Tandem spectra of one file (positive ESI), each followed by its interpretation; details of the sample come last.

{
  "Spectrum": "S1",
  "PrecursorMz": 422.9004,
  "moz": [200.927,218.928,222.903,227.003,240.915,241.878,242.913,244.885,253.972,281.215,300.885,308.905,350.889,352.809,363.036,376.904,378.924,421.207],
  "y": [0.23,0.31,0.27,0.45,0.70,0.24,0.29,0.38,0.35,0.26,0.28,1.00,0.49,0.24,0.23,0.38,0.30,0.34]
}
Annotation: Likely inorganic or metal-containing ion. A better scan would help confirm this. Retention time: 9.2 min.

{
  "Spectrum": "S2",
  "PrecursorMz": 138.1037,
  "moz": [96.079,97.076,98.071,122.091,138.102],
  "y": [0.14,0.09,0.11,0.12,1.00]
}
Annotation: Ion formula C7H12N3+; adduct and structure open. A better scan would help confirm this. Retention time: 9.9 min.
Peak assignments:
m/z 96.079 C6H10N+ (loss of CH2N2)
m/z 97.076 C5H9N2+ (loss of C2H3N)
m/z 98.071 C4H8N3+ (loss of C3H4)
m/z 138.102 C7H12N3+ precursor

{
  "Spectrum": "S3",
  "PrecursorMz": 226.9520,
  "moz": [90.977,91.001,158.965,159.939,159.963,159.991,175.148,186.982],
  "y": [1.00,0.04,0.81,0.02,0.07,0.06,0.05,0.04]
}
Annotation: Likely inorganic or metal-containing ion. Retention time: 9.4 min.

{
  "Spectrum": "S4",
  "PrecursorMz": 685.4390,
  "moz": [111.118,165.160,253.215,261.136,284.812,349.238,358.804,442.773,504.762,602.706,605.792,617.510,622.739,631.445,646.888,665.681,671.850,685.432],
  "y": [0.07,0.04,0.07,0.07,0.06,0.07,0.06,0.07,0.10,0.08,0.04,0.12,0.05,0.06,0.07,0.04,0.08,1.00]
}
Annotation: Ion formula C42H63NaO4P+; adduct and structure open. Another ion of the same compound would help confirm this. Retention time: 8.9 min.

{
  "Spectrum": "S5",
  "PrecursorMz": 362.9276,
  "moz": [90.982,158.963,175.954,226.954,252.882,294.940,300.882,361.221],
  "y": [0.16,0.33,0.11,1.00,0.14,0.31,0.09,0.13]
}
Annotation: Likely inorganic or metal-containing ion. A better scan would help confirm this. Retention time: 9.7 min.

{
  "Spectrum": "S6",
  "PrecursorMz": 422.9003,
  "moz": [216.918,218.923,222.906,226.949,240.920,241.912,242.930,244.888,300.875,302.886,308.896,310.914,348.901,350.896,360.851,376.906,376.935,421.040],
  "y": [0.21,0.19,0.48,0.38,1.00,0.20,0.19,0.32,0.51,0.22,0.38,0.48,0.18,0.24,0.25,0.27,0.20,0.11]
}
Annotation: Likely inorganic or metal-containing ion. A better scan would help confirm this. Retention time: 9.5 min.

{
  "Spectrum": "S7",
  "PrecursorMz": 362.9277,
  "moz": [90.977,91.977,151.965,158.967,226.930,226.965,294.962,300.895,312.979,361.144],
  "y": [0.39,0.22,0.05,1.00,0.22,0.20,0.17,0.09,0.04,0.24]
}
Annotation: Likely inorganic or metal-containing ion. A better scan would help confirm this. Retention time: 9.6 min.

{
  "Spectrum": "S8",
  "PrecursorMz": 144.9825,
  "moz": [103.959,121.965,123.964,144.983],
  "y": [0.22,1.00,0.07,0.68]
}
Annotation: Likely inorganic or metal-containing ion. Retention time: 9.5 min.

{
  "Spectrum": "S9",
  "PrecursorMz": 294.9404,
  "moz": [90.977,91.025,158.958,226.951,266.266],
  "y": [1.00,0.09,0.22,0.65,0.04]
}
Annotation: Likely inorganic or metal-containing ion. Retention time: 9.5 min.

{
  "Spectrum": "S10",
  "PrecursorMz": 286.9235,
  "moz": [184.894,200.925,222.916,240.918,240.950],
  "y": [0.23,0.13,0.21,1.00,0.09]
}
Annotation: Ion formula probably C4H6Cl2KN2O6+. Retention time: 9.2 min.
Peak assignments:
m/z 222.916 C2HClKN2O6+ (loss of C2H5Cl)
m/z 240.918 C3H4Cl2KN2O4+ (loss of CH2O2)

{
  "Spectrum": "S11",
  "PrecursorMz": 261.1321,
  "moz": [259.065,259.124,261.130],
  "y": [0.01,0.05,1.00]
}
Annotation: Ion formula C10H22NaO6+; adduct and structure open. Another ion of the same compound would help confirm this. Retention time: 9.6 min.

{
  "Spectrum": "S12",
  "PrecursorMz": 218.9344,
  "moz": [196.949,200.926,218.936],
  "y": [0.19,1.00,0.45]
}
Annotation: Likely inorganic or metal-containing ion. A better scan would help confirm this. Retention time: 9.9 min.

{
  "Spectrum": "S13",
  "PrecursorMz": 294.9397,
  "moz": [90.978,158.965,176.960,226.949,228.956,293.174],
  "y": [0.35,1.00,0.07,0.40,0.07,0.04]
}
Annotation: Probably not a sample metabolite as such: salt cluster ion, C4O4F6Na3+. Retention time: 9.5 min.

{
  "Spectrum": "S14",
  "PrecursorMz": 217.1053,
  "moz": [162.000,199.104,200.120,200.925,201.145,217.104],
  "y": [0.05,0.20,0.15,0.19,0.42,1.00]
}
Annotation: Likely inorganic or metal-containing ion. A better scan would help confirm this. Retention time: 8.9 min.

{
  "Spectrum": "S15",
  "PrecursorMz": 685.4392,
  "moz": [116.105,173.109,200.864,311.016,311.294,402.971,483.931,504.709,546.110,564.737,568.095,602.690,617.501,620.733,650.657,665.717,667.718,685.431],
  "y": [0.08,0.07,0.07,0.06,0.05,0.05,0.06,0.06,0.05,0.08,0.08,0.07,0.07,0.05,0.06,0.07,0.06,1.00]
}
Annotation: Ion formula probably C42H63NaO4P+. Another ion of the same compound would help confirm this. Retention time: 8.9 min.

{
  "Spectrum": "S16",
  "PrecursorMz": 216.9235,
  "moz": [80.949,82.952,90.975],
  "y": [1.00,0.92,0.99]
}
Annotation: Probably not a sample metabolite as such: salt cluster ion, C2O2ClF3Na3+. A better scan would help confirm this. Retention time: 9.4 min.

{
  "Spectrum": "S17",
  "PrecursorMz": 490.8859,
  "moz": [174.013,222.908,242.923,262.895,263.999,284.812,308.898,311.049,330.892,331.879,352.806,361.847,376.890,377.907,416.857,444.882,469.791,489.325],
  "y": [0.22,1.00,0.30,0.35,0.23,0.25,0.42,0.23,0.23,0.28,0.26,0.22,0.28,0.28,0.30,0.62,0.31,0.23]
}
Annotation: Precursor loses CH2O2 to 444.882, C5H7NO3 to 361.847. Retention time: 9.7 min.

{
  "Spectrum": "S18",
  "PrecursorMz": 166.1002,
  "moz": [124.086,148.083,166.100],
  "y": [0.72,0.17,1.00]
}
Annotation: C8H12N3O+; most likely C8H11N3O as [M+H]+. No structure assigned. Retention time: 9.4 min.
Peak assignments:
m/z 124.086 C6H10N3+ (loss of C2H2O)
Chance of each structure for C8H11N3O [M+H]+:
0.04 CC(=O)Nc1ccc(C)c(N)n1 (in silico)
0.03 CC(=O)Nc1cc(C)cc(N)n1 (in silico)
0.03 CC(=O)Nc1nc(N)ccc1C (in silico)
0.90 other

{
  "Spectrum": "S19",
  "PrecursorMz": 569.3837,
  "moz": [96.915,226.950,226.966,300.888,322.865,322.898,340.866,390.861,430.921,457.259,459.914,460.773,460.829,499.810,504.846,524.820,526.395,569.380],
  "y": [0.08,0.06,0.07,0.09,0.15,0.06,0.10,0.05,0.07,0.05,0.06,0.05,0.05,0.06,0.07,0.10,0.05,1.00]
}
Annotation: Ion formula C33H54NaO6+; adduct and structure open. Another ion of the same compound would help confirm this. Retention time: 9.7 min.

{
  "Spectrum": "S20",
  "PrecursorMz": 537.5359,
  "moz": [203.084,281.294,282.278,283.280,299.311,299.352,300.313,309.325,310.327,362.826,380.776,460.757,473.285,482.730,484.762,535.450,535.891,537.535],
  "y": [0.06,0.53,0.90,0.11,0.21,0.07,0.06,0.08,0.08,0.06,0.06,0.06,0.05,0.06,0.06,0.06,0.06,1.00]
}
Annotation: Tentatively N-[2-(hexadecanoylamino)ethyl]hexadecanamide, CCCCCCCCCCCCCCCC(=O)NCCNC(=O)CCCCCCCCCCCCCCC or a related isomer (C34H68N2O2, [M+H]+). Likely class: Fatty Acyls. A better scan would help confirm this. Retention time: 8.9 min.
Peak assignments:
m/z 281.294 C18H37N2+
m/z 282.278 C18H36NO+
m/z 309.325 C20H41N2+
m/z 537.535 C34H69N2O2+ precursor
Chance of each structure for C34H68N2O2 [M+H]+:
0.53 N-[2-(hexadecanoylamino)ethyl]hexadecanamide, CCCCCCCCCCCCCCCC(=O)NCCNC(=O)CCCCCCCCCCCCCCC
0.47 other

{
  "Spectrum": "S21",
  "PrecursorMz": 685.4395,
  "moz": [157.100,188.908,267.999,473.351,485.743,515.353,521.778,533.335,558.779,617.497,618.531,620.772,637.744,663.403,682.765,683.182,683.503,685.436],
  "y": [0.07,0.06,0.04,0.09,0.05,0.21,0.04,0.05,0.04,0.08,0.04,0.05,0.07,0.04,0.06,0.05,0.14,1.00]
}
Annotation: Ion formula probably C42H63NaO4P+. Another ion of the same compound would help confirm this. Retention time: 8.9 min.

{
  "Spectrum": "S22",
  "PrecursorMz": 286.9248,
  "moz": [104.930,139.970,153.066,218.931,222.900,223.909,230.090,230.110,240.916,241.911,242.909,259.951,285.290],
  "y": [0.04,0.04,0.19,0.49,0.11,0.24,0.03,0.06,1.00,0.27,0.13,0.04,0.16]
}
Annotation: Likely inorganic or metal-containing ion. A better scan would help confirm this. Retention time: 9.2 min.

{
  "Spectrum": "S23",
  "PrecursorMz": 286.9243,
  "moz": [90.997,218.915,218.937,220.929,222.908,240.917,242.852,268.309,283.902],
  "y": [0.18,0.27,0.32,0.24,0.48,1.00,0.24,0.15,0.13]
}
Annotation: Likely inorganic or metal-containing ion. A better scan would help confirm this. Retention time: 9.0 min.

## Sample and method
Organism or sample type: Homo sapiens
Acquired on: maXis
Clinical group: healthy
Material: facial skin swab
Extract: ethanol-water 1:1
Method: C18 reverse phase, ESI positive, maXis
Data set: Shiseido skin samples
Accession: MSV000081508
